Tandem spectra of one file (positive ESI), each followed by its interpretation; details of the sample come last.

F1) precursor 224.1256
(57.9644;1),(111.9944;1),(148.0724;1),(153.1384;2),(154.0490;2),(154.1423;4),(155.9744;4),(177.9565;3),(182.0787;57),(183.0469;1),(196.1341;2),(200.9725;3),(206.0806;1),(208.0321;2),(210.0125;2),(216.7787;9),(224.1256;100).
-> Likely formula C10H19NO3 ([M+Na]+, ion C10H19NNaO3+). (p = 0.72). Eluted at 398 s.
Annotated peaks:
182.0787: C7H13NNaO3+ (loss of C3H6)
224.1256: precursor

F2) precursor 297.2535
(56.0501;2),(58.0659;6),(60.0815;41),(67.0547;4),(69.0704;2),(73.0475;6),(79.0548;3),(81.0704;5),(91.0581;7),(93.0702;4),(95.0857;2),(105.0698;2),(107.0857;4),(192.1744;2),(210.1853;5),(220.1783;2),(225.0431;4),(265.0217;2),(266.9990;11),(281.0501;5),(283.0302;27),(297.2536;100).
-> Fragments with one fitting formula: 107.0857 C8H11+, 93.0702 C7H9+, 81.0704 C6H9+, 79.0548 C6H7+, 69.0704 C5H9+, 67.0547 C5H7+. No formula scored well. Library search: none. Eluted at 399 s.

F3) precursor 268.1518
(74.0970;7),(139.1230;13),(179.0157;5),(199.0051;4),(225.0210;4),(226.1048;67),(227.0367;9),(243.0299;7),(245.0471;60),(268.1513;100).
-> Ion formula C12H23NNaO4+; adduct and structure open. Another ion of the same compound would help confirm this. Eluted at 399 s.

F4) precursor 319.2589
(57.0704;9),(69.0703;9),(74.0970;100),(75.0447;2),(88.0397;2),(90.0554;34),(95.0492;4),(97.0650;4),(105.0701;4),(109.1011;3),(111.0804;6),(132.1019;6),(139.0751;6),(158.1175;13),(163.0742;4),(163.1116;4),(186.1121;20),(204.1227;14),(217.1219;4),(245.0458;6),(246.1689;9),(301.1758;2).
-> Fragments with one fitting formula: 158.1175 C8H16NO2+, 132.1019 C6H14NO2+, 111.0804 C7H11O+, 90.0554 C3H8NO2+, 74.0970 C4H12N+, 69.0703 C5H9+, 57.0704 C4H9+. Candidate ion formulas, none certain: C16H35N2O4+ 0.42. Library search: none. Eluted at 401 s.

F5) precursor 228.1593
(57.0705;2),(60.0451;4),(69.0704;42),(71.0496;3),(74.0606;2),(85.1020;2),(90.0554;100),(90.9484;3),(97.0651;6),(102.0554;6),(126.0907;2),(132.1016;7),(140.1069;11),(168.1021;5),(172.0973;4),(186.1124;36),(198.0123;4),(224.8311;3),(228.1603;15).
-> Tentatively the lipid FA 9:1 amide of alanine (C12H21NO3, [M+H]+). (p = 0.58). Eluted at 402 s.
Annotated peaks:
60.0451: C2H6NO+ (loss of C10H16O2)
69.0704: C5H9+ (loss of C7H13NO3)
90.0554: C3H8NO2+ (loss of C9H14O)
97.0651: C6H9O+ (loss of C6H13NO2)
102.0554: C4H8NO2+ (loss of C8H14O)
132.1016: C6H14NO2+ (loss of C6H8O)
140.1069: C8H14NO+ (loss of C4H8O2)
168.1021: C9H14NO2+ (loss of C3H8O)
172.0973: C8H14NO3+ (loss of C4H8)
186.1124: C9H16NO3+ (loss of C3H6)
228.1603: precursor

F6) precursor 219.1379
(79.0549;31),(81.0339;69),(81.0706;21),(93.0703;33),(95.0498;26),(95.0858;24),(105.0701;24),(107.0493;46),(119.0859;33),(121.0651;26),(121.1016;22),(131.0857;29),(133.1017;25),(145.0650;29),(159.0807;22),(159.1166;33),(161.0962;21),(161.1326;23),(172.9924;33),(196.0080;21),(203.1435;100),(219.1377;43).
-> Ion formula C14H19O2+; adduct and structure open. (p = 0.96). Eluted at 406 s.
Annotated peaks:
79.0549: C6H7+ (loss of C8H12O2)
81.0339: C5H5O+ (loss of C9H14O)
81.0706: C6H9+ (loss of C8H10O2)
93.0703: C7H9+ (loss of C7H10O2)
95.0498: C6H7O+ (loss of C8H12O)
95.0858: C7H11+ (loss of C7H8O2)
105.0701: C8H9+ (loss of C6H10O2)
107.0493: C7H7O+ (loss of C7H12O)
119.0859: C9H11+ (loss of C5H8O2)
121.0651: C8H9O+ (loss of C6H10O)
121.1016: C9H13+ (loss of C5H6O2)
131.0857: C10H11+ (loss of C4H8O2)
133.1017: C10H13+ (loss of C4H6O2)
145.0650: C10H9O+ (loss of C4H10O)
159.0807: C11H11O+ (loss of C3H8O)
159.1166: C12H15+ (loss of C2H4O2)
161.0962: C11H13O+ (loss of C3H6O)
161.1326: C12H17+ (loss of C2H2O2)
219.1377: precursor

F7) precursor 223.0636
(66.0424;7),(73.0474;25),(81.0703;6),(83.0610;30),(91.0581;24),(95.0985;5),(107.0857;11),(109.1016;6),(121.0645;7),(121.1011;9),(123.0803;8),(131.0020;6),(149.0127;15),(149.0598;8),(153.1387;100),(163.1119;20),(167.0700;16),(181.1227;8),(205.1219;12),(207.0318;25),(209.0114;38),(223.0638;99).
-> Fragments with one fitting formula: 107.0857 C8H11+, 83.0610 C4H7N2+, 81.0703 C6H9+. No formula scored well. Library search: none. Eluted at 407 s.

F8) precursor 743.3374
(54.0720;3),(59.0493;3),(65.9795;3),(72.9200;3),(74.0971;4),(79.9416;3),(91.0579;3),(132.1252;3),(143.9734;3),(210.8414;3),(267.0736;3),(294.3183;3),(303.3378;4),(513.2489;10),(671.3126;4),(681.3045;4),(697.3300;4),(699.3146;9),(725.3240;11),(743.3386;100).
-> Fragments with one fitting formula: 74.0971 C4H12N+, 59.0493 C3H7O+. No formula scored well. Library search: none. Eluted at 414 s.

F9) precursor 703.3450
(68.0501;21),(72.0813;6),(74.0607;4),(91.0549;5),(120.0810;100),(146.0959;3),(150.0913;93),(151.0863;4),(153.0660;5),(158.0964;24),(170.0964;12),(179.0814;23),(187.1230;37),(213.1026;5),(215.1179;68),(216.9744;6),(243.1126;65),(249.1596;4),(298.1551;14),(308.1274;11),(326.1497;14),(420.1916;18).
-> Fragments with one fitting formula: 170.0964 C12H12N+, 158.0964 C11H12N+, 153.0660 C7H9N2O2+, 150.0913 C9H12NO+, 120.0810 C8H10N+, 91.0549 C7H7+, 72.0813 C4H10N+, 68.0501 C4H6N+. Commonly read as 120.0810 (phenylalanine immonium), though other structures fit. No formula scored well. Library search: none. Eluted at 414 s.

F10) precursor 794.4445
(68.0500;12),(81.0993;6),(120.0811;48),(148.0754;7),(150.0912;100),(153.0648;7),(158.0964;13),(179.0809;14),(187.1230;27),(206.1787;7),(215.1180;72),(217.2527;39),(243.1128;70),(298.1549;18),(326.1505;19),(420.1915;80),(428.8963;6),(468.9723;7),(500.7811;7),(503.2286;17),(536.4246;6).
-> Fragments with one fitting formula: 158.0964 C11H12N+, 150.0912 C9H12NO+, 120.0811 C8H10N+, 68.0500 C4H6N+. Commonly read as 120.0811 (phenylalanine immonium), though other structures fit. No formula scored well. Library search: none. Eluted at 415 s.

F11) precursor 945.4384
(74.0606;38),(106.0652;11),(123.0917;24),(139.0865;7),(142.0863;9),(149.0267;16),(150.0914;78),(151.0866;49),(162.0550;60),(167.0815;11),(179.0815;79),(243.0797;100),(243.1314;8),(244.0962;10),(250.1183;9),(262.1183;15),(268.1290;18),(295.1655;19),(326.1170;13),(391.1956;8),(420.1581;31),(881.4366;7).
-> Fragments with one fitting formula: 167.0815 C8H11N2O2+, 151.0866 C8H11N2O+, 150.0914 C9H12NO+, 142.0863 C7H12NO2+, 139.0865 C7H11N2O+, 123.0917 C7H11N2+, 106.0652 C7H8N+, 74.0606 C3H8NO+. No formula scored well. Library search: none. Eluted at 416 s.

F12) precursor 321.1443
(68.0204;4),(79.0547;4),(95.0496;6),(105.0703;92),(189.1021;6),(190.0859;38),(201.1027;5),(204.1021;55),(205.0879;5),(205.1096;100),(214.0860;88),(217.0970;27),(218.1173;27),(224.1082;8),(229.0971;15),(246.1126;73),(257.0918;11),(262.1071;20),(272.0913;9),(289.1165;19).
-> Tentative composition C16H21N2O5+. (p = 0.55). Eluted at 416 s.
Annotated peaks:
79.0547: C6H7+
95.0496: C6H7O+
105.0703: C8H9+
189.1021: C11H13N2O+ (loss of C5H8O4)
190.0859: C11H12NO2+ (loss of C5H9NO3)
201.1027: C12H13N2O+ (loss of C4H8O4)
204.1021: C12H14NO2+ (loss of C4H7NO3)
205.1096: C12H15NO2+•
214.0860: C13H12NO2+ (loss of C3H9NO3)
217.0970: C12H13N2O2+ (loss of C4H8O3)
218.1173: C13H16NO2+ (loss of C3H5NO3)
224.1082: C15H14NO+ (loss of CH7NO4)
229.0971: C13H13N2O2+ (loss of C3H8O3)
246.1126: C14H16NO3+ (loss of C2H5NO2)
257.0918: C14H13N2O3+ (loss of C2H8O2)
262.1071: C14H16NO4+ (loss of C2H5NO)

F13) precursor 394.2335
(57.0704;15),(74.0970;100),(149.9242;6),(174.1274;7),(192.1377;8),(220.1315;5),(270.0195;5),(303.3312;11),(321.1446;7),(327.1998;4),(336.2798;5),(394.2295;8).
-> Fragments with one fitting formula: 74.0970 C4H12N+, 57.0704 C4H9+. Candidate ion formulas, none certain: C20H32N3O5+ 0.24. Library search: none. Eluted at 417 s.

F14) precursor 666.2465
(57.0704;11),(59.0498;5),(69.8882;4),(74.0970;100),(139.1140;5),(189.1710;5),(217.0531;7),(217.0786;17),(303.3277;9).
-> Fragments with one fitting formula: 74.0970 C4H12N+, 57.0704 C4H9+. No formula scored well. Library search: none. Eluted at 417 s.

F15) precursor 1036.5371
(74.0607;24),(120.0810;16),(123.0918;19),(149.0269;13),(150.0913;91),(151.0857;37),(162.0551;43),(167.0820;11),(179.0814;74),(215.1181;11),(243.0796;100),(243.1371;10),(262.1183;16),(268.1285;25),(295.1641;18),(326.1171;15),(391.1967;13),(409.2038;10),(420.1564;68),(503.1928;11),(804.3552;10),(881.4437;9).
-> Fragments with one fitting formula: 167.0820 C8H11N2O2+, 150.0913 C9H12NO+, 123.0918 C7H11N2+, 120.0810 C8H10N+. Commonly read as 120.0810 (phenylalanine immonium), though other structures fit. No formula scored well. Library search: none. Eluted at 417 s.

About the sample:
Sample origin: Rivularia sp.
Acquired on: Q Exactive HF
Preparation in this study: Methanol extract or standards injected on Kinetex C18 micro-flow column (150x1 mm) with water/acetonitrile 0.1% formic acid gradient; post-column ammonium acetate make-up and chymotrypsin infusion; Q Exactive HF, positive mode.
Material: cyanobacterial biofilm crude extract
Data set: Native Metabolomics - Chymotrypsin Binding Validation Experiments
